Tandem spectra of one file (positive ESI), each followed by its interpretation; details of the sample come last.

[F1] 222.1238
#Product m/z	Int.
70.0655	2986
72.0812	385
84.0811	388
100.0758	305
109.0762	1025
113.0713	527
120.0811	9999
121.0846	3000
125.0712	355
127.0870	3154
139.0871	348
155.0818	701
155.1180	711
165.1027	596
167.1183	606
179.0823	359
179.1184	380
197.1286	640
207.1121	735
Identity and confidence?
The ion is C11H16N3O2+. A better scan would help confirm this. Retention time: 37 s.
Fragment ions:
167.1183 C9H15N2O+
165.1027 C9H13N2O+
155.1180 C8H15N2O+
155.0818 C7H11N2O2+
127.0870 C6H11N2O+
120.0811 C8H10N+
113.0713 C5H9N2O+
109.0762 C6H9N2+
70.0655 C4H8N+

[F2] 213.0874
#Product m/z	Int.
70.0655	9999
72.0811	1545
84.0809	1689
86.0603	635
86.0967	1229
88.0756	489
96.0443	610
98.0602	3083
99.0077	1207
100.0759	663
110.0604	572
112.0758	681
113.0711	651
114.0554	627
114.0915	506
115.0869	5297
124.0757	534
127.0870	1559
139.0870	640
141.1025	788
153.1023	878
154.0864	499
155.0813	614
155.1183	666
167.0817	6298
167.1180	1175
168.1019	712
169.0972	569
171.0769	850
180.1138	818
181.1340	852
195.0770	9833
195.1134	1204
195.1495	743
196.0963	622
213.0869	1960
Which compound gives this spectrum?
[M+H]+ of C9H12N2O4; a weak lead is 4-oxo-4-[(2-oxopiperidin-3-yl)amino]but-2-enoic acid, O=C(O)C=CC(=O)NC1CCCNC1=O or something close to it. Retention time: 40 s.
Fragment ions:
213.0869 precursor
195.0770 C9H11N2O3+
171.0769 C7H11N2O3+
169.0972 C8H13N2O2+
167.0817 C8H11N2O2+
155.0813 C7H11N2O2+
154.0864 C8H12NO2+
141.1025 C7H13N2O+
139.0870 C7H11N2O+
127.0870 C6H11N2O+
124.0757 C7H10NO+
115.0869 C5H11N2O+
114.0915 C6H12NO+
114.0554 C5H8NO2+
113.0711 C5H9N2O+
112.0758 C6H10NO+
110.0604 C6H8NO+
100.0759 C5H10NO+
99.0077 C4H3O3+
98.0602 C5H8NO+
96.0443 C5H6NO+
88.0756 C4H10NO+
86.0603 C4H8NO+
84.0809 C5H10N+
72.0811 C4H10N+
70.0655 C4H8N+
Ranked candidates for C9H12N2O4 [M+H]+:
0.20 4-oxo-4-[(2-oxopiperidin-3-yl)amino]but-2-enoic acid, O=C(O)C=CC(=O)NC1CCCNC1=O
0.80 something else

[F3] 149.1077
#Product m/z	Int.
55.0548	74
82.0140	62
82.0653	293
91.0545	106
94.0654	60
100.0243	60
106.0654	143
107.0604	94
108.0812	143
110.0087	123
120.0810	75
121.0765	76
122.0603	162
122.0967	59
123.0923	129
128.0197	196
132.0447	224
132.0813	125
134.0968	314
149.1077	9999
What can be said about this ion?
The ion is C9H13N2+. Retention time: 40 s.
Fragment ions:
149.1077 precursor
132.0813 C9H10N+
123.0923 C7H11N2+
122.0967 C8H12N+
121.0765 C7H9N2+
120.0810 C8H10N+
108.0812 C7H10N+
107.0604 C6H7N2+
106.0654 C7H8N+
94.0654 C6H8N+
91.0545 C7H7+
82.0653 C5H8N+
55.0548 C4H7+

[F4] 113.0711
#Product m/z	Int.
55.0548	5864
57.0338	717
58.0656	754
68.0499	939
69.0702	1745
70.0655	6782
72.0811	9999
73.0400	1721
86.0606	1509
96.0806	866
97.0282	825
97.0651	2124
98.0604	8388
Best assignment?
The ion is C5H9N2O+. Retention time: 39 s.

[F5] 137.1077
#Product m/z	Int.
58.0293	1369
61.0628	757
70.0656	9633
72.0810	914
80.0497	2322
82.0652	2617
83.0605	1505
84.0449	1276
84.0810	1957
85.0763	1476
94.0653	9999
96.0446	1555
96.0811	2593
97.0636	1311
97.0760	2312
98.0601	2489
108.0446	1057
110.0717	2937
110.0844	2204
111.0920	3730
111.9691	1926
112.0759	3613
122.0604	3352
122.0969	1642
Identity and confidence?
Tentative composition C8H13N2+. Retention time: 37 s.
Fragment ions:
111.0920 C6H11N2+
97.0760 C5H9N2+
96.0811 C6H10N+
94.0653 C6H8N+
85.0763 C4H9N2+
84.0810 C5H10N+
83.0605 C4H7N2+
82.0652 C5H8N+
80.0497 C5H6N+
72.0810 C4H10N+
70.0656 C4H8N+

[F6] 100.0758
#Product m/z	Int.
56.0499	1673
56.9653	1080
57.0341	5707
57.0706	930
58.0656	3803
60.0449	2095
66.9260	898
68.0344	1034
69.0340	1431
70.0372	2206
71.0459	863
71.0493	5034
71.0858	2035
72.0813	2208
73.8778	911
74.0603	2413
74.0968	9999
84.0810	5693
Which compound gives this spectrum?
The ion is C5H10NO+. Retention time: 35 s.
Fragment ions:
74.0603 C3H8NO+
72.0813 C4H10N+
71.0493 C4H7O+
69.0340 C4H5O+
60.0449 C2H6NO+
58.0656 C3H8N+
57.0706 C4H9+
57.0341 C3H5O+
56.0499 C3H6N+

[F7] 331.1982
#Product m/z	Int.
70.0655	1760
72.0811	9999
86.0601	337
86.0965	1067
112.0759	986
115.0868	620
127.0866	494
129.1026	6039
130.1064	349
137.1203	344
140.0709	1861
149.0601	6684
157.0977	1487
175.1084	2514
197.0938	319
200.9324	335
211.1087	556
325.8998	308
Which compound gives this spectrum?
Tentative composition C14H27N4O5+. Retention time: 40 s.
Fragment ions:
211.1087 C10H15N2O3+
175.1084 C7H15N2O3+
157.0977 C7H13N2O2+
149.0601 C9H9O2+
140.0709 C7H10NO2+
129.1026 C6H13N2O+
127.0866 C6H11N2O+
115.0868 C5H11N2O+
112.0759 C6H10NO+
86.0965 C5H12N+
72.0811 C4H10N+
70.0655 C4H8N+

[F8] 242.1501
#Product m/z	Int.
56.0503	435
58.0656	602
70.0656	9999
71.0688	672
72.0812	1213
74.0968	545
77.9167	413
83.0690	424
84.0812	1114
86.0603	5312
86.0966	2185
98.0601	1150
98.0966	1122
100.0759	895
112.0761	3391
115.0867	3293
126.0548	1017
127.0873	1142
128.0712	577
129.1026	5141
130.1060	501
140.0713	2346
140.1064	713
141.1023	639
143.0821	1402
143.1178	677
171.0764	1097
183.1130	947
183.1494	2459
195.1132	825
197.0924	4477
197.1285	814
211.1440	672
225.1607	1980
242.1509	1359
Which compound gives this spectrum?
Tentative composition C11H20N3O3+. Retention time: 38 s.
Fragment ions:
242.1509 precursor
197.1285 C10H17N2O2+
197.0924 C9H13N2O3+
195.1132 C10H15N2O2+
183.1494 C10H19N2O+
183.1130 C9H15N2O2+
171.0764 C7H11N2O3+
143.1178 C7H15N2O+
143.0821 C6H11N2O2+
141.1023 C7H13N2O+
140.1064 C8H14NO+
140.0713 C7H10NO2+
129.1026 C6H13N2O+
128.0712 C6H10NO2+
127.0873 C6H11N2O+
126.0548 C6H8NO2+
115.0867 C5H11N2O+
112.0761 C6H10NO+
100.0759 C5H10NO+
98.0966 C6H12N+
98.0601 C5H8NO+
86.0966 C5H12N+
86.0603 C4H8NO+
84.0812 C5H10N+
74.0968 C4H12N+
72.0812 C4H10N+
70.0656 C4H8N+
58.0656 C3H8N+
56.0503 C3H6N+

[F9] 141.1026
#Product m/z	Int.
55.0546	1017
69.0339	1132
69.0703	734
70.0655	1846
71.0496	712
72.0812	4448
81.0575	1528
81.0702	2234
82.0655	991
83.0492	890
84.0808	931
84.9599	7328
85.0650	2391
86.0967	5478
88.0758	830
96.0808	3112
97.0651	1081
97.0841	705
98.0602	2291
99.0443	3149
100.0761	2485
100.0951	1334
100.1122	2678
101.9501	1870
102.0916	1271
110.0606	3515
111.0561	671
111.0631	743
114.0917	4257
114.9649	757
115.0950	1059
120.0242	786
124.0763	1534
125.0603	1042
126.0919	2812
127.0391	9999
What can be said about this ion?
Tentative composition C7H13N2O+. May be an in-source fragment. Retention time: 39 s.
Fragment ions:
124.0763 C7H10NO+
114.0917 C6H12NO+
111.0561 C5H7N2O+
110.0606 C6H8NO+
102.0916 C5H12NO+
100.0761 C5H10NO+
98.0602 C5H8NO+
97.0651 C6H9O+
96.0808 C6H10N+
88.0758 C4H10NO+
86.0967 C5H12N+
85.0650 C5H9O+
84.0808 C5H10N+
83.0492 C5H7O+
82.0655 C5H8N+
81.0702 C6H9+
72.0812 C4H10N+
71.0496 C4H7O+
70.0655 C4H8N+
69.0703 C5H9+
69.0339 C4H5O+
55.0546 C4H7+

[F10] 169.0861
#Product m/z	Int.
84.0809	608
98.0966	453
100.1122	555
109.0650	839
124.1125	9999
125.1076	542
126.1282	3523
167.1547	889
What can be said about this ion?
Tentative composition C9H13O3+. Much of the strong signal is not assigned to this ion. Retention time: 34 s.

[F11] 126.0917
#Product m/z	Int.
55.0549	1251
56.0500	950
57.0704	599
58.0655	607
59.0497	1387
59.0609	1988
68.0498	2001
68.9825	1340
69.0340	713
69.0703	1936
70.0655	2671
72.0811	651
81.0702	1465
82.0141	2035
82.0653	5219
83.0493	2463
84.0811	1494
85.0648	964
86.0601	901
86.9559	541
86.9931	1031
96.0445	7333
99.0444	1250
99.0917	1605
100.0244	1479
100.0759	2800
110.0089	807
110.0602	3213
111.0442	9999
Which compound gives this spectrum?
The ion is C7H12NO+. A better scan would help confirm this. Retention time: 40 s.
Fragment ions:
110.0602 C6H8NO+
100.0759 C5H10NO+
96.0445 C5H6NO+
86.0601 C4H8NO+
85.0648 C5H9O+
84.0811 C5H10N+
83.0493 C5H7O+
82.0653 C5H8N+
81.0702 C6H9+
72.0811 C4H10N+
70.0655 C4H8N+
69.0703 C5H9+
69.0340 C4H5O+
68.0498 C4H6N+
59.0497 C3H7O+
58.0655 C3H8N+
57.0704 C4H9+
56.0500 C3H6N+
55.0549 C4H7+

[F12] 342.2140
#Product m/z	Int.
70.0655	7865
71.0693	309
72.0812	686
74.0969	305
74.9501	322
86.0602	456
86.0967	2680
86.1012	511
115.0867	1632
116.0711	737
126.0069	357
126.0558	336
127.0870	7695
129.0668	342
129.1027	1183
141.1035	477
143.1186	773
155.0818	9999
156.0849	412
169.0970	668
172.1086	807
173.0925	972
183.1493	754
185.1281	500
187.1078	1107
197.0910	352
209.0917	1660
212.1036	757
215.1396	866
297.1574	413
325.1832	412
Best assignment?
C15H28N5O4+; most likely C15H27N5O4 as [M+H]+. No structure assigned. Retention time: 38 s.
Fragment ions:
297.1574 C13H21N4O4+
215.1396 C10H19N2O3+
212.1036 C9H14N3O3+
209.0917 C10H13N2O3+
187.1078 C8H15N2O3+
185.1281 C9H17N2O2+
183.1493 C10H19N2O+
173.0925 C7H13N2O3+
172.1086 C7H14N3O2+
169.0970 C8H13N2O2+
155.0818 C7H11N2O2+
143.1186 C7H15N2O+
141.1035 C7H13N2O+
129.1027 C6H13N2O+
127.0870 C6H11N2O+
116.0711 C5H10NO2+
115.0867 C5H11N2O+
86.0967 C5H12N+
86.0602 C4H8NO+
72.0812 C4H10N+
70.0655 C4H8N+

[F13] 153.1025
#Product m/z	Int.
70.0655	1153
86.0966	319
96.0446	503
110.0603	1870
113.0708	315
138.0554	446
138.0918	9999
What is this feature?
The ion is C8H13N2O+. Retention time: 39 s.

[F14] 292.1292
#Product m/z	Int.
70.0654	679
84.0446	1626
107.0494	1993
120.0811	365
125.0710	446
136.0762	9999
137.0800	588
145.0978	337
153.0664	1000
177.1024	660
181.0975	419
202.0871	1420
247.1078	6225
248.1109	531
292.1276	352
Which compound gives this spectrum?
Tentative composition C14H18N3O4+. Retention time: 39 s.
Fragment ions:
292.1276 precursor
247.1078 C13H15N2O3+
202.0871 C12H12NO2+
181.0975 C9H13N2O2+
177.1024 C10H13N2O+
153.0664 C7H9N2O2+
136.0762 C8H10NO+
125.0710 C6H9N2O+
107.0494 C7H7O+
84.0446 C4H6NO+
70.0654 C4H8N+

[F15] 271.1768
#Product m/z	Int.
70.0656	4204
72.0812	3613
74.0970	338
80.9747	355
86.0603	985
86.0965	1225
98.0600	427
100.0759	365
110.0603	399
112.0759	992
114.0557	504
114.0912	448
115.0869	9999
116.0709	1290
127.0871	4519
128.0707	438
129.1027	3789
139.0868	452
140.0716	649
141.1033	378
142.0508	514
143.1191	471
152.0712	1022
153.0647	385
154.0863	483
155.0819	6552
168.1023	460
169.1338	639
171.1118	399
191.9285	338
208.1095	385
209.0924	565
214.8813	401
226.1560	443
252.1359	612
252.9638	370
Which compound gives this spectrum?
C12H23N4O3+; most likely C12H22N4O3 as [M+H]+. No structure assigned. Retention time: 39 s.
Fragment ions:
226.1560 C11H20N3O2+
169.1338 C9H17N2O+
168.1023 C9H14NO2+
155.0819 C7H11N2O2+
154.0863 C8H12NO2+
152.0712 C8H10NO2+
143.1191 C7H15N2O+
142.0508 C6H8NO3+
140.0716 C7H10NO2+
139.0868 C7H11N2O+
129.1027 C6H13N2O+
128.0707 C6H10NO2+
127.0871 C6H11N2O+
116.0709 C5H10NO2+
115.0869 C5H11N2O+
114.0912 C6H12NO+
114.0557 C5H8NO2+
112.0759 C6H10NO+
98.0600 C5H8NO+
86.0965 C5H12N+
86.0603 C4H8NO+
72.0812 C4H10N+
70.0656 C4H8N+
Ranked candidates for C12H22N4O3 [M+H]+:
0.13 CC(C)C(NC(=O)CN)C(=O)N1CCCC1C(N)=O (in silico)
0.03 CC(C)C(N)C(=O)NCC(=O)N1CCCC1C(N)=O (in silico)
0.84 something else

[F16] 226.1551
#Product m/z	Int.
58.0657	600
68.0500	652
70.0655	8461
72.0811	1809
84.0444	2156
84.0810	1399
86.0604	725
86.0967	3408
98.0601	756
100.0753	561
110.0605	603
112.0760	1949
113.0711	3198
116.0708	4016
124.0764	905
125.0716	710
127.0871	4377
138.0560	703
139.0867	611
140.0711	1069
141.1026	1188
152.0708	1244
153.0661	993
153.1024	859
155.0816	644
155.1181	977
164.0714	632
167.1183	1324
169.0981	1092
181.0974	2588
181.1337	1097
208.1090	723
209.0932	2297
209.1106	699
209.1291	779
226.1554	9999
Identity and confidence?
Tentative composition C11H20N3O2+. A better scan would help confirm this. Retention time: 38 s.
Fragment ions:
226.1554 precursor
209.1291 C11H17N2O2+
181.1337 C10H17N2O+
181.0974 C9H13N2O2+
169.0981 C8H13N2O2+
167.1183 C9H15N2O+
155.1181 C8H15N2O+
155.0816 C7H11N2O2+
153.1024 C8H13N2O+
153.0661 C7H9N2O2+
152.0708 C8H10NO2+
141.1026 C7H13N2O+
140.0711 C7H10NO2+
139.0867 C7H11N2O+
138.0560 C7H8NO2+
127.0871 C6H11N2O+
125.0716 C6H9N2O+
124.0764 C7H10NO+
116.0708 C5H10NO2+
113.0711 C5H9N2O+
112.0760 C6H10NO+
110.0605 C6H8NO+
100.0753 C5H10NO+
98.0601 C5H8NO+
86.0967 C5H12N+
86.0604 C4H8NO+
84.0810 C5H10N+
84.0444 C4H6NO+
72.0811 C4H10N+
70.0655 C4H8N+
68.0500 C4H6N+
58.0657 C3H8N+

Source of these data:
Sample origin: Homo sapiens
MS platform: Q Exactive
Treatment: hydrogen peroxide bleaching
Material: tooth crown (enamel and dentin)
Method: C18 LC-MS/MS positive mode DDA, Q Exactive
Data set: phase 3 300 human teeth samples
